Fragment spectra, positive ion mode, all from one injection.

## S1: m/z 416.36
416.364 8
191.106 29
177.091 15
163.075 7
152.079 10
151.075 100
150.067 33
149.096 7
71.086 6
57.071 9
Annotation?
Small ions: 71.086 C5H11+, 57.071 C4H9+. No confident formula. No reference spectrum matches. tR 9.3 min.

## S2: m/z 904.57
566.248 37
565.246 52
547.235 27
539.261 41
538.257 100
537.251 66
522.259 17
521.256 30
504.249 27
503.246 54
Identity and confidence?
Ion C55H75N4O7+, likely [M+H]+ of C55H74N4O7; structure open. Likely class: Tetrapyrroles and derivatives. The selected precursor is its M+1 isotope peak. tR 9.4 min.

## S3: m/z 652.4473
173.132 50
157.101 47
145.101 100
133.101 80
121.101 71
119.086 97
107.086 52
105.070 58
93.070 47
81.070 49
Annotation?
Small ions: 173.132 C13H17+, 157.101 C12H13+, 145.101 C11H13+, 119.086 C9H11+, 107.086 C8H11+, 105.070 C8H9+, 93.070 C7H9+, 81.070 C6H9+. No confident formula. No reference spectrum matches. tR 9.2 min.

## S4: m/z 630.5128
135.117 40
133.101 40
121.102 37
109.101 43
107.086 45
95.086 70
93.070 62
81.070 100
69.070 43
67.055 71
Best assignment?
Small ions: 109.101 C8H13+, 107.086 C8H11+, 95.086 C7H11+, 93.070 C7H9+, 81.070 C6H9+, 69.070 C5H9+, 67.055 C5H7+. No confident formula. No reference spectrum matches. tR 9.2 min.

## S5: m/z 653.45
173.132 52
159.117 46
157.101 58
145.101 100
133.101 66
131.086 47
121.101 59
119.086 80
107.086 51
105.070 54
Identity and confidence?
Small ions: 173.132 C13H17+, 159.117 C12H15+, 157.101 C12H13+, 145.101 C11H13+, 131.086 C10H11+, 119.086 C9H11+, 107.086 C8H11+, 105.070 C8H9+. No confident formula. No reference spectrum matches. tR 9.1 min.

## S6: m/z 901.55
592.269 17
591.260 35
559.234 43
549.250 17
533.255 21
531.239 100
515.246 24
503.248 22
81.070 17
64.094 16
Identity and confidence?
Small ions: 81.070 C6H9+. No confident formula. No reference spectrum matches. tR 9.5 min.

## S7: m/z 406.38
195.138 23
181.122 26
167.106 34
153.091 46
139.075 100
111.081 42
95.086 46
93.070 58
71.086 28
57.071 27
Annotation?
Small ions: 111.081 C7H11O+, 95.086 C7H11+, 93.070 C7H9+, 71.086 C5H11+, 57.071 C4H9+. No confident formula. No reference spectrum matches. tR 9.2 min.

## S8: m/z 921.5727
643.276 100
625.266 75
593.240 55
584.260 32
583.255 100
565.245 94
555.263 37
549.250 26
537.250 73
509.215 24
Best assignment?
No confident formula. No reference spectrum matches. tR 9.1 min.

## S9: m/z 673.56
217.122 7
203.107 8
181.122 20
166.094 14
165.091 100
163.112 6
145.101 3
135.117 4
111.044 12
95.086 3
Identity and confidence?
Small ions: 111.044 C6H7O2+. No confident formula. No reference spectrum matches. tR 9.4 min.

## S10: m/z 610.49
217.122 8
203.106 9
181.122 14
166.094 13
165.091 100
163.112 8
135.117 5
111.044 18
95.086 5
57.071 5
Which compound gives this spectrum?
Small ions: 111.044 C6H7O2+. No confident formula. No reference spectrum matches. tR 9.4 min.

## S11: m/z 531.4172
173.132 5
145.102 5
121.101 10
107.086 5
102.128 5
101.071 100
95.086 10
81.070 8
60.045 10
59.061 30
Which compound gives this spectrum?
Small ions: 101.071 C4H9N2O+, 95.086 C7H11+, 81.070 C6H9+, 60.045 C2H6NO+, 59.061 C2H7N2+. No confident formula. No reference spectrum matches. tR 9.1 min.

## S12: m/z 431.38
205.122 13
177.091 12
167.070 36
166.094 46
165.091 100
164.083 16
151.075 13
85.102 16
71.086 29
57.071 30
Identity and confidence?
Small ions: 85.102 C6H13+, 71.086 C5H11+, 57.071 C4H9+. No confident formula. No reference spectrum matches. tR 9.2 min.

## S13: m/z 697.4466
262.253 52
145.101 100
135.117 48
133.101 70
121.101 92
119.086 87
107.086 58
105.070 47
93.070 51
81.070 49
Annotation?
Small ions: 145.101 C11H13+, 119.086 C9H11+, 107.086 C8H11+, 105.070 C8H9+, 93.070 C7H9+, 81.070 C6H9+. No confident formula. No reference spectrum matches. tR 9.1 min.

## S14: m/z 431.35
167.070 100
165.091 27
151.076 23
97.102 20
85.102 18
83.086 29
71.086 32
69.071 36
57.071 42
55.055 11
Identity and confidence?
Small ions: 97.102 C7H13+, 85.102 C6H13+, 83.086 C6H11+, 71.086 C5H11+, 69.071 C5H9+, 57.071 C4H9+, 55.055 C4H7+. No confident formula. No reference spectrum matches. tR 9.3 min.

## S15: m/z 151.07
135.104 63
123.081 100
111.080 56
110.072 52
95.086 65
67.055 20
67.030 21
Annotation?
No confident formula. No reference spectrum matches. tR 9.3 min.

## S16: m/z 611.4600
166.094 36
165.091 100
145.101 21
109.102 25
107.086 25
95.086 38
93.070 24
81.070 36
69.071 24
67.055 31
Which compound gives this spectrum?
Small ions: 145.101 C11H13+, 109.102 C8H13+, 107.086 C8H11+, 95.086 C7H11+, 93.070 C7H9+, 81.070 C6H9+, 69.071 C5H9+, 67.055 C5H7+. No confident formula. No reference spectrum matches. tR 9.3 min.

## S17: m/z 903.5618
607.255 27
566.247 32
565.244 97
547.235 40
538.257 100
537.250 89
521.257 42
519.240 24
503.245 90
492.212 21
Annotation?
No confident formula. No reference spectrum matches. tR 9.4 min.

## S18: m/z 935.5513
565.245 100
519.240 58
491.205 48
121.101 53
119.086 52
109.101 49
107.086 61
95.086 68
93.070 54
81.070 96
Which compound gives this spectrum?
Small ions: 119.086 C9H11+, 109.101 C8H13+, 107.086 C8H11+, 95.086 C7H11+, 93.070 C7H9+, 81.070 C6H9+. No confident formula. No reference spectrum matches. tR 9.4 min.

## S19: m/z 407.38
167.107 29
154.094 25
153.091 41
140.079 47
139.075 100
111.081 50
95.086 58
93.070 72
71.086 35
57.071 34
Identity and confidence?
Small ions: 111.081 C7H11O+, 95.086 C7H11+, 93.070 C7H9+, 71.086 C5H11+, 57.071 C4H9+. No confident formula. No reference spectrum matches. tR 9.2 min.

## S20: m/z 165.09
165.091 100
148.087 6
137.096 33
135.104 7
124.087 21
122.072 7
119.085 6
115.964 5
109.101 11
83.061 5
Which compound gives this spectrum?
Small ions: 148.087 C8H10N3+, 124.087 C6H10N3+, 119.085 C9H11+, 109.101 C8H13+. No confident formula. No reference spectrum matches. tR 9.1 min.

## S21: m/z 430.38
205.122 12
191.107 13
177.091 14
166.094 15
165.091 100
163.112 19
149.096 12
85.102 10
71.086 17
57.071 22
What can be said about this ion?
Small ions: 85.102 C6H13+, 71.086 C5H11+, 57.071 C4H9+. No confident formula. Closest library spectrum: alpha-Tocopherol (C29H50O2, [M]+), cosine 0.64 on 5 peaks; too weak to name it. tR 9.2 min.

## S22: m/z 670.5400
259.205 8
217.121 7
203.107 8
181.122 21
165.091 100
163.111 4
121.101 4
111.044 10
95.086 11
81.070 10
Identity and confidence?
Small ions: 111.044 C6H7O2+, 95.086 C7H11+, 81.070 C6H9+. No confident formula. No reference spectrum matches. tR 9.4 min.

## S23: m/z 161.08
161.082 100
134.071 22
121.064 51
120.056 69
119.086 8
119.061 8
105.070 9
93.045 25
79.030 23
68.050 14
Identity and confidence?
Small ions: 93.045 C5H5N2+, 79.030 C4H3N2+, 68.050 C4H6N+. No confident formula. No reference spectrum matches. tR 9.2 min.

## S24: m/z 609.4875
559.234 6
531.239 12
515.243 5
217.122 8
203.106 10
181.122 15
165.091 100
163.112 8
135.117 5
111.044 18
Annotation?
Small ions: 111.044 C6H7O2+. No confident formula. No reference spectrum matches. tR 9.4 min.

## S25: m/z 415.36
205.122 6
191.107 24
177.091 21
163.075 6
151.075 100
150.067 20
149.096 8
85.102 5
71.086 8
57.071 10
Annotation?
Small ions: 85.102 C6H13+, 71.086 C5H11+, 57.071 C4H9+. No confident formula. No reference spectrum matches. tR 9.4 min.

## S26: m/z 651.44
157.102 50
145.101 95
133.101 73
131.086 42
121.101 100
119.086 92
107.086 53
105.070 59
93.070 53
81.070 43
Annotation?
Small ions: 157.102 C12H13+, 145.101 C11H13+, 131.086 C10H11+, 119.086 C9H11+, 107.086 C8H11+, 105.070 C8H9+, 93.070 C7H9+, 81.070 C6H9+. No confident formula. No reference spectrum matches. tR 9.1 min.

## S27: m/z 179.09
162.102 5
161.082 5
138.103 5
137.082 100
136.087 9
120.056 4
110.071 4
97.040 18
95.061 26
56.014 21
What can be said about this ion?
Small ions: 97.040 C4H5N2O+, 95.061 C5H7N2+, 56.014 C2H2NO+. No confident formula. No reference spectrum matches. tR 9.2 min.

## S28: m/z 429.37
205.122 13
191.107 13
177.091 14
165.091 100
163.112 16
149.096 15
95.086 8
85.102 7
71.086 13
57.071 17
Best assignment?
Small ions: 95.086 C7H11+, 85.102 C6H13+, 71.086 C5H11+, 57.071 C4H9+. No confident formula. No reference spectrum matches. tR 9.4 min.

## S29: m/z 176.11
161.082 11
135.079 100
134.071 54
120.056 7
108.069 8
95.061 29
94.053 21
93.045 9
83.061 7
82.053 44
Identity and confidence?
No confident formula. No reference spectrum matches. tR 9.2 min.

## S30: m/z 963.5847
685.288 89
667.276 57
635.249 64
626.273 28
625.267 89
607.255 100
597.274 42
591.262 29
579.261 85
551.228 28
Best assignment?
No confident formula. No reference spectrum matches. tR 9.4 min.

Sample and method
Organism or sample type: Euphorbiaceae
Mass spectrometer: Q-Exactive Plus
Preparation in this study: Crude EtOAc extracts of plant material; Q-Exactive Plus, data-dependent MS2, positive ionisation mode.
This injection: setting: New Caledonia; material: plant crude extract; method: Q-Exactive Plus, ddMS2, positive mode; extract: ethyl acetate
Title: New Caledonian Euphorbiaceae part1
MassIVE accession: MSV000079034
